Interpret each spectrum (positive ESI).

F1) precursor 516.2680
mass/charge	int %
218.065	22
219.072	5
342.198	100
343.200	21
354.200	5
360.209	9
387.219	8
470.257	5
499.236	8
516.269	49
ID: Formula candidates: C28H36F2N3O4+ (score 0.10, explains 88%). tR 4.1 min.

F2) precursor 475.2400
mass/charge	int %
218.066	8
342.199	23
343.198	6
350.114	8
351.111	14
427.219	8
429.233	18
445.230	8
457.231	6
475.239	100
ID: Precursor loses CH2O to 445.230, CH2O2 to 429.233, C5H8O4 to 343.198. tR 4.1 min.

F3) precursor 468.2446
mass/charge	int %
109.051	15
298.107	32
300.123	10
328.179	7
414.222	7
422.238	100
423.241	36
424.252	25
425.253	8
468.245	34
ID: Precursor loses CO2 to 424.252, CH2O2 to 422.238. tR 4.1 min.

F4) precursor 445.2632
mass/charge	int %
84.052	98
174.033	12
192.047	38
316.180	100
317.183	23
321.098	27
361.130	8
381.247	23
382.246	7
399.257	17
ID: Precursor loses CH2O2 to 399.257, CH2O2 + H2O to 381.247. tR 4.2 min.

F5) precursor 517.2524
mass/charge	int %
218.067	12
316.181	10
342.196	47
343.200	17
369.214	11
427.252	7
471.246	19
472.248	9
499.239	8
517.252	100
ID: Precursor loses H2O to 499.239, CH2O2 to 471.246. tR 4.2 min.

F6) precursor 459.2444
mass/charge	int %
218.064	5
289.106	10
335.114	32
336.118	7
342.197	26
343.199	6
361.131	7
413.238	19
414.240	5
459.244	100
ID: Precursor loses CH2O2 to 413.238. tR 4.3 min.

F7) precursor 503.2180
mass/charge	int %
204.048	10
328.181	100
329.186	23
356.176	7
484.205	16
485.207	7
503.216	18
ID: Formula candidates: C21H35N4O8S+ (score 0.12, explains 77%). tR 4.3 min.

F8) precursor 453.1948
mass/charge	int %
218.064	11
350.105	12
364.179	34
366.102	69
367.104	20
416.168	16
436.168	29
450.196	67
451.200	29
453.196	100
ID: Precursor loses NH3 to 436.168. tR 4.4 min.

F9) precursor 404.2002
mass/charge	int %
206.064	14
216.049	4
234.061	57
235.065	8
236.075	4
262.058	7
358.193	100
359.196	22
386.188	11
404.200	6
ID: Precursor loses H2O to 386.188, CH2O2 to 358.193. tR 4.5 min.

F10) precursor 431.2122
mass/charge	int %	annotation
204.049	26	C11H10NOS+
218.064	30	C12H12NOS+
244.046	32
316.179	25	C21H22N3+
342.197	60
368.178	100	C21H26N3OS+
369.180	20
372.172	98	C20H26N3O2S+
373.177	19
386.188	76	C21H28N3O2S+
ID: Best ion formula, uncertain: C22H31N4O3S+. (p = 0.68). tR 4.5 min.

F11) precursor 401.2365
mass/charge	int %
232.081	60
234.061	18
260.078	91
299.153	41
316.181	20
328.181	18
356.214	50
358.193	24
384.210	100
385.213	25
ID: Precursor loses NH3 to 384.210, CH3NO to 356.214. tR 4.5 min.

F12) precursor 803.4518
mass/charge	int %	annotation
260.079	10	C13H12N2O4+•
299.153	8	C21H19N2+
384.210	95
385.213	24
402.221	100	C30H28N+
403.224	29
404.227	4
ID: [M+H]+ of C46H62N2O10, probably SAFit2, COc1ccc(CCC(OC(=O)C2CCCCN2C(=O)C(c2cc(OC)c(OC)c(OC)c2)C2CCCCC2)c2cccc(OCCN3CCOCC3)c2)cc1OC. (p = 0.78). tR 4.7 min.
Structure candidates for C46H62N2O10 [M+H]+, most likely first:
SAFit2, COc1ccc(CCC(OC(=O)C2CCCCN2C(=O)C(c2cc(OC)c(OC)c(OC)c2)C2CCCCC2)c2cccc(OCCN3CCOCC3)c2)cc1OC: 0.78
something else: 0.22

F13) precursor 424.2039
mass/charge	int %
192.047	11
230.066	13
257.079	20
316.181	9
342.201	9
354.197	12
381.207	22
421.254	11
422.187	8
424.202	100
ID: Best ion formula, uncertain: C24H27FN3O3+. tR 4.7 min.

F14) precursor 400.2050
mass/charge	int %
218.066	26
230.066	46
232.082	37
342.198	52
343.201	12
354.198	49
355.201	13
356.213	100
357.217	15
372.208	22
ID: Precursor loses CO to 372.208, CO2 to 356.213, CH2O2 to 354.198. tR 4.9 min.

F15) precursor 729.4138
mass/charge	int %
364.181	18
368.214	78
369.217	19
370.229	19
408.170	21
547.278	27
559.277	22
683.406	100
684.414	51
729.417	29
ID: Precursor loses CH2O2 to 683.406. Formula candidates: C43H57N2O8+ (score 0.24, explains 93%). tR 5.9 min.

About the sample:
Organism: Hericium coralloid
Mass spectrometer: impact HD
Material: mushroom fruiting body tissue
Extract: methanol
Setting: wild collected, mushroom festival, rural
Data set: Mount Pisgah Mushrooms 2019 Samples
MassIVE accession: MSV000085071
